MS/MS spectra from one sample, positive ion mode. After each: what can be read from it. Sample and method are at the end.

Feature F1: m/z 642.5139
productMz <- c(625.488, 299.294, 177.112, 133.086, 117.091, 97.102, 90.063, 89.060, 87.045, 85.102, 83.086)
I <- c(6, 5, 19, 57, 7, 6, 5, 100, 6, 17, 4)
ion <- c("C33H69O10+", "C19H39O2+", NA, NA, "C6H13O2+", "C7H13+", NA, "C4H9O2+", "C4H7O2+", "C6H13+", "C6H11+")
Call: [M+NH4]+ of C33H68O10; a weak lead is CCCCCCCCCCCCCCCOCCOCCOCCOCCOCCOCCOCCOCCOCCO or something close to it. Likely class: Organooxygen compounds. Confidence 0.52. Elutes at 5.9 min.
Possible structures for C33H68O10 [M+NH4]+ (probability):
- 52% CCCCCCCCCCCCCCCOCCOCCOCCOCCOCCOCCOCCOCCOCCO
- 48% none of these

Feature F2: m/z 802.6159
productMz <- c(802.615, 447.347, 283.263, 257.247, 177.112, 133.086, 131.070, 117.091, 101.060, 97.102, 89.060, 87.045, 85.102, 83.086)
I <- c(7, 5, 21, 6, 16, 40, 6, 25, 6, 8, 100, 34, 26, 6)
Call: Tentative composition C41H86NO13+. The selected precursor is its M+2 isotope peak. Confidence 0.70. Elutes at 5.9 min.

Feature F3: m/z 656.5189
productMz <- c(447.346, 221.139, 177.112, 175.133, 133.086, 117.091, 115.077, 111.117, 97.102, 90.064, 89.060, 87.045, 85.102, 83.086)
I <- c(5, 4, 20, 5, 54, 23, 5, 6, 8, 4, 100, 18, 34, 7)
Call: Fragments with one fitting formula: 117.091 C6H13O2+, 111.117 C8H15+, 97.102 C7H13+, 89.060 C4H9O2+, 87.045 C4H7O2+, 85.102 C6H13+, 83.086 C6H11+. Often a marker: 89.060 (polyethylene glycol unit); isomers are possible. No formula scored well. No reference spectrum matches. Elutes at 5.9 min.

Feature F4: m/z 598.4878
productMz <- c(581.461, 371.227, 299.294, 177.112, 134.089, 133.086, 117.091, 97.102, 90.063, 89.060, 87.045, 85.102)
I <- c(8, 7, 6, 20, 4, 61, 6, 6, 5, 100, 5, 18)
ion <- c("C31H65O9+", "C16H35O9+", "C19H39O2+", NA, NA, NA, "C6H13O2+", "C7H13+", NA, NA, "C4H7O2+", "C6H13+")
Call: [M+NH4]+ of C31H64O9; a weak lead is CCCCCCCCCCCCCCCOCCOCCOCCOCCOCCOCCOCCOCCO or something close to it. Likely class: Organooxygen compounds. Confidence 0.68. Elutes at 5.9 min.
Possible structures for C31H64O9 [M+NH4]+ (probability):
- 68% CCCCCCCCCCCCCCCOCCOCCOCCOCCOCCOCCOCCOCCO
- 32% none of these

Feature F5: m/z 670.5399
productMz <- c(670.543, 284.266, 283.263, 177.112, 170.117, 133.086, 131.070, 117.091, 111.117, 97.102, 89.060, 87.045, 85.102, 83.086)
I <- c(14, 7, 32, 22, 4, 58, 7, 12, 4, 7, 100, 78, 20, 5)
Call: Fragments with one fitting formula: 117.091 C6H13O2+, 97.102 C7H13+, 89.060 C4H9O2+, 87.045 C4H7O2+, 85.102 C6H13+. Often a marker: 89.060 (polyethylene glycol unit); isomers are possible. No formula scored well. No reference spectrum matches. Elutes at 5.9 min.

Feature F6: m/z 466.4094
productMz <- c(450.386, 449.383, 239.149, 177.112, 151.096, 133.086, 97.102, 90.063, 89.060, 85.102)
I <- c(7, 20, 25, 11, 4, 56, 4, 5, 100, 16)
ion <- c(NA, "C25H53O6+", "C10H23O6+", NA, "C6H15O4+", NA, "C7H13+", NA, NA, "C6H13+")
Call: [M+NH4]+ of C25H52O6; a weak lead is CCCCCCCCCCCCCCCOCCOCCOCCOCCOCCO or something close to it. Likely class: Organooxygen compounds. Confidence 0.54. Elutes at 5.9 min.
Possible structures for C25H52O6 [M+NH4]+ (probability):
- 54% CCCCCCCCCCCCCCCOCCOCCOCCOCCOCCO
- 46% none of these

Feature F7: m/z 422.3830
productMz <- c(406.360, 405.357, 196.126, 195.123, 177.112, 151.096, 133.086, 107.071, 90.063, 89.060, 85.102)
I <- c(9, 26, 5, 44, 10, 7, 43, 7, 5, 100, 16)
ion <- c(NA, "C23H49O5+", NA, "C8H19O5+", NA, "C6H15O4+", NA, "C4H11O3+", NA, NA, "C6H13+")
Call: [M+NH4]+ of C23H48O5; a weak lead is 2-[2-[2-(2-pentadecoxyethoxy)ethoxy]ethoxy]ethanol, CCCCCCCCCCCCCCCOCCOCCOCCOCCO or something close to it. Likely class: Organooxygen compounds. Confidence 0.53. Elutes at 5.9 min.
Possible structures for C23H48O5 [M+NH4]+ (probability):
- 53% 2-[2-[2-(2-pentadecoxyethoxy)ethoxy]ethoxy]ethanol, CCCCCCCCCCCCCCCOCCOCCOCCOCCO
- 47% none of these

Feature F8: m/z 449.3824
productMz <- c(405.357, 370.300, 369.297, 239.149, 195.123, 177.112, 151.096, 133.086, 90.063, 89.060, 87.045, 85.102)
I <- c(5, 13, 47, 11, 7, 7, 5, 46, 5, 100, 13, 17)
ion <- c("C23H49O5+", NA, NA, "C10H23O6+", "C8H19O5+", NA, "C6H15O4+", NA, NA, NA, "C4H7O2+", "C6H13+")
Call: [M+H]+ of C25H52O6; a weak lead is CCCCCCCCCCCCCCCOCCOCCOCCOCCOCCO or something close to it. Likely class: Organooxygen compounds. Confidence 0.52. Elutes at 5.9 min.
Possible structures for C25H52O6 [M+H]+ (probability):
- 52% CCCCCCCCCCCCCCCOCCOCCOCCOCCOCCO
- 48% none of these

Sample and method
Source given for the study: environmental samples
Mass spectrometer: Q Exactive
Study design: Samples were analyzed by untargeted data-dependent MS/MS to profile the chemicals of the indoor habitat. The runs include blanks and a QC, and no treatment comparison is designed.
Extract: 50% ethanol swab
Setting: roommates apartment
Material: surface swab
Project: MS Human Habitat Group 4
Tags: Room, floor, furniture, environment
